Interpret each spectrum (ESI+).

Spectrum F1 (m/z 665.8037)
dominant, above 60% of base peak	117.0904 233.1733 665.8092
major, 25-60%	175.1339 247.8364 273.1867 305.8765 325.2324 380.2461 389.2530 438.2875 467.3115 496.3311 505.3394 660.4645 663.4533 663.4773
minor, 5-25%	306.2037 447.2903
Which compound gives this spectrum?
Likely inorganic or metal-containing ion. A better scan would help confirm this. Eluted at 9.9 min.

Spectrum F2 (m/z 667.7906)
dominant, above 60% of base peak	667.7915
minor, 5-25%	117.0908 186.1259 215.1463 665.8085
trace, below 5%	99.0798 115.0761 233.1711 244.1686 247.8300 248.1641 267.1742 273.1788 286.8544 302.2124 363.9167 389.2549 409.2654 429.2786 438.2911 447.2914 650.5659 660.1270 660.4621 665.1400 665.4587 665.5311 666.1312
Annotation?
Likely inorganic or metal-containing ion. A better scan would help confirm this. Eluted at 9.9 min.

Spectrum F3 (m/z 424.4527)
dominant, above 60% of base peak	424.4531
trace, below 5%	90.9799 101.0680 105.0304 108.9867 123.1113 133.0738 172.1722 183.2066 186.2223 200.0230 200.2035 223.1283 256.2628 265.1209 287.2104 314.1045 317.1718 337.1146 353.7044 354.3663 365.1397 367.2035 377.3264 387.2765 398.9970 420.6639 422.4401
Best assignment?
Tentative composition C28H58NO+. A better scan would help confirm this. Eluted at 9.9 min.

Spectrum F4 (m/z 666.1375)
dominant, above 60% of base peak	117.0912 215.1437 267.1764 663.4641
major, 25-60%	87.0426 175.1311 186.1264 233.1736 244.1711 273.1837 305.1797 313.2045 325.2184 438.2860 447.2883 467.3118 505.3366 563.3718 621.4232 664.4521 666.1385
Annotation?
Likely inorganic or metal-containing ion. A better scan would help confirm this. Eluted at 9.9 min.

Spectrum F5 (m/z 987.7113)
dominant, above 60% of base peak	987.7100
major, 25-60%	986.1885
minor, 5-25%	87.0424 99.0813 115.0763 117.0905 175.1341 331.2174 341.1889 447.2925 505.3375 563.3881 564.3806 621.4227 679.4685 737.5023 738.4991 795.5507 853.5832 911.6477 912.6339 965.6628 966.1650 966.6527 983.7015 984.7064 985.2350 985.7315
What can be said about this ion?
Low-mass fragments fit 99.0813 C6H11O+. No confident formula. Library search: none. Eluted at 10.0 min.

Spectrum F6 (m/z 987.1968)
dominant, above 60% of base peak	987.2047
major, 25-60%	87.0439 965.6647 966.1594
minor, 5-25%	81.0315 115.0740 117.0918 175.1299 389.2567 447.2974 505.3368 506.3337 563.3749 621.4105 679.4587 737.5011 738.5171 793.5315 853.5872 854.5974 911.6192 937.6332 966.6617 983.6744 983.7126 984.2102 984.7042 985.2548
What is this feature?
Low-mass fragments fit 117.0918 C6H13O2+, 87.0439 C4H7O2+. No confident formula. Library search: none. Eluted at 10.0 min.

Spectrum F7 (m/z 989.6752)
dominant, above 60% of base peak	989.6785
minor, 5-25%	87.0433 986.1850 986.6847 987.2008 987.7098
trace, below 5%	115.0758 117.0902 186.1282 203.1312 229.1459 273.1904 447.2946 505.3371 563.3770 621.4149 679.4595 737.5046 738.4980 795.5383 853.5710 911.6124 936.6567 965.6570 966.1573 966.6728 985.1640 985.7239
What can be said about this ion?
Low-mass fragments fit 115.0758 C6H11O2+, 87.0433 C4H7O2+. No confident formula. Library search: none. Eluted at 10.1 min.

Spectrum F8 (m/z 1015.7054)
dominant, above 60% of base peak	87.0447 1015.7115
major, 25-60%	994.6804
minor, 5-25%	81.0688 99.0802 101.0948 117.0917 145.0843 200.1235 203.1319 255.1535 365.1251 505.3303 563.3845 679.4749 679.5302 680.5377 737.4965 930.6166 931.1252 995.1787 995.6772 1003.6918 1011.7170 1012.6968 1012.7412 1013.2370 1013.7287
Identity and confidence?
Low-mass fragments fit 117.0917 C6H13O2+, 87.0447 C4H7O2+. No confident formula. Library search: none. Eluted at 10.2 min.

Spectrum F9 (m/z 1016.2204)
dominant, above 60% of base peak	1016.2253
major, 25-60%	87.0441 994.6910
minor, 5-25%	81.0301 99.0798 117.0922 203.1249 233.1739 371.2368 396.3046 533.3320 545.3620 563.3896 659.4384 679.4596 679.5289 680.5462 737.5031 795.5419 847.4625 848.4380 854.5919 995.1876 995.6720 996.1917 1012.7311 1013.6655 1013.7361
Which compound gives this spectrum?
Low-mass fragments fit 87.0441 C4H7O2+. No confident formula. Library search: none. Eluted at 10.2 min.

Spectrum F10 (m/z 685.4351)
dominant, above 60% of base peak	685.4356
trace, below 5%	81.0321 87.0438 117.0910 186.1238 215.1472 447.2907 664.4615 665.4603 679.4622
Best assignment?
Tentative composition C42H63NaO4P+. Another ion of the same compound would help confirm this. Eluted at 10.3 min.

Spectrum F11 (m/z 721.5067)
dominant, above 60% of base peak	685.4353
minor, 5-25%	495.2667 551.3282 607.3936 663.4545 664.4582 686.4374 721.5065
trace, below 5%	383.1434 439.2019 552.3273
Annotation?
Tentative composition C44H70N2O4P+. Another ion of the same compound would help confirm this. Much of the strong signal is not assigned to this ion. Eluted at 10.3 min.

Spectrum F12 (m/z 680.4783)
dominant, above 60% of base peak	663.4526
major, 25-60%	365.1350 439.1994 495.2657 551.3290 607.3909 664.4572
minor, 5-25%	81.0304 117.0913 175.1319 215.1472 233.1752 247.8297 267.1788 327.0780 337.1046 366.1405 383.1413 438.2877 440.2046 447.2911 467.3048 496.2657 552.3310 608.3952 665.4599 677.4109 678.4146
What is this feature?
Likely Tris(2,4-di-tert-butylphenyl)phosphate, CC(C)(C)c1ccc(OP(=O)(Oc2ccc(C(C)(C)C)cc2C(C)(C)C)Oc2ccc(C(C)(C)C)cc2C(C)(C)C)c(C(C)(C)C)c1 (C42H63O4P, [M+NH4]+). Eluted at 10.3 min.

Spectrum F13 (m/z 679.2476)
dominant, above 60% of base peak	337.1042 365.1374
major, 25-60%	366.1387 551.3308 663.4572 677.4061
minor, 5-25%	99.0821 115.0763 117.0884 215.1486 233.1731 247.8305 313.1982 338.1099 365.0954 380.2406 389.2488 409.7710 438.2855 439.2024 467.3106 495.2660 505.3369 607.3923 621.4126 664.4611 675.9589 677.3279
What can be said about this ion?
Tentative composition C35H35N8O5S+. A better scan would help confirm this. Eluted at 10.3 min.
Peaks: 115.0763: C6H11O2+
Ranked candidates for C35H34N8O5S [M+H]+: [C-]#[N+]C(=Cc1cc2c(s1)-c1ccc(N(C)CCOC(=O)NCc3ccc(COc4nc(N)nc5nc[nH]c45)cc3)cc1C2(C)C)C(=O)OC 0.13 | COC(=O)C(C#N)=Cc1cc2c(s1)-c1ccc(N(C)CCOC(=O)NCc3ccc(COc4nc(N)nc5nc[nH]c45)cc3)cc1C2(C)C 0.08 | none of these 0.79

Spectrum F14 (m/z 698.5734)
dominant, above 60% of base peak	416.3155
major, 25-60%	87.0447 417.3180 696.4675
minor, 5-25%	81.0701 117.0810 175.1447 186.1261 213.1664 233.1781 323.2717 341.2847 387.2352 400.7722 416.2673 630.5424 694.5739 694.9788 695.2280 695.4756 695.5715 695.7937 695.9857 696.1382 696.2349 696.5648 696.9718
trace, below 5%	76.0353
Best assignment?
Tentative composition C44H76NO5+. Eluted at 10.4 min.
Peaks: 630.5424: C40H72NO4+ (loss of C4H4O) | 416.3155: C26H42NO3+ | 341.2847: C24H37O+ | 323.2717: C24H35+ | 87.0447: C4H7O2+ | 81.0701: C6H9+
Ranked candidates for C44H75NO5 [M+H]+: CCCCCCCCC=CCCCCCCCC(=O)OC1CCC2(C)C(CCC3C2CCC2(C)C(C(C)CCC(=O)NCC(=O)O)CCC32)C1 0.20 | CCC=CCC=CCC=CCC=CCCC(CCCCCCCC(=O)NCC(=O)O)OC(=O)CCCCCCCC=CCCCCCCCC 0.05 | CCC=CCC=CCC=CCC=CCC=CCCCCCCCC(=O)OC(CCCCCCCCC)CCCCCCCC(=O)NCC(=O)O 0.04 | none of these 0.71

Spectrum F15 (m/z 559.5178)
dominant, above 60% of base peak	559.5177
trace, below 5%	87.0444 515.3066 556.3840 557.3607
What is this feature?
The ion is C34H68N2NaO2+. Another ion of the same compound would help confirm this. Eluted at 10.4 min.

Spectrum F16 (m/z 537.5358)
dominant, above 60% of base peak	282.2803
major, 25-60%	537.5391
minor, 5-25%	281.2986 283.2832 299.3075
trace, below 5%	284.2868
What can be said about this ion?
Tentatively N-[2-(hexadecanoylamino)ethyl]hexadecanamide, CCCCCCCCCCCCCCCC(=O)NCCNC(=O)CCCCCCCCCCCCCCC or a related isomer (C34H68N2O2, [M+H]+). A better scan would help confirm this. Eluted at 10.4 min.
Peaks: 537.5391: precursor | 282.2803: C18H36NO+
Ranked candidates for C34H68N2O2 [M+H]+: N-[2-(hexadecanoylamino)ethyl]hexadecanamide, CCCCCCCCCCCCCCCC(=O)NCCNC(=O)CCCCCCCCCCCCCCC 0.70 | none of these 0.30

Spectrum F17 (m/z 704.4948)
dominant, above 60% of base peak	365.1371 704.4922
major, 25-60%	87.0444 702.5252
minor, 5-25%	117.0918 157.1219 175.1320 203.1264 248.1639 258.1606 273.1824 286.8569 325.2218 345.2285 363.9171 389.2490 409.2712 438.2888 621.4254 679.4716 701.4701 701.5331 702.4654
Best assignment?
Low-mass fragments fit 117.0918 C6H13O2+, 87.0444 C4H7O2+. No confident formula. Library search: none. Eluted at 10.4 min.

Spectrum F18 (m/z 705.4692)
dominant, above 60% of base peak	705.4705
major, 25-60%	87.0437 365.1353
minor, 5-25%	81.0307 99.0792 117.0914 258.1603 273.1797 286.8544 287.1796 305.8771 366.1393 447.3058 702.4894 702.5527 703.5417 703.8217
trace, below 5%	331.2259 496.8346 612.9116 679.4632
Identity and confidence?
Low-mass fragments fit 117.0914 C6H13O2+, 87.0437 C4H7O2+. No confident formula. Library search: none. Eluted at 10.5 min.

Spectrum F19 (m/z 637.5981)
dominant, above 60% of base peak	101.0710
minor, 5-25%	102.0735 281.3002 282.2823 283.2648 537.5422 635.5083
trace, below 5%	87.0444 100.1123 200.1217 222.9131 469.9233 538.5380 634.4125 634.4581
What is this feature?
Likely inorganic or metal-containing ion. A better scan would help confirm this. Eluted at 10.5 min.

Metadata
Sample origin: Homo sapiens
Instrument: maXis
Sample metadata: material: feces
Study: Danone fermentation study
Tags: fecal, fermentation, fermented foods
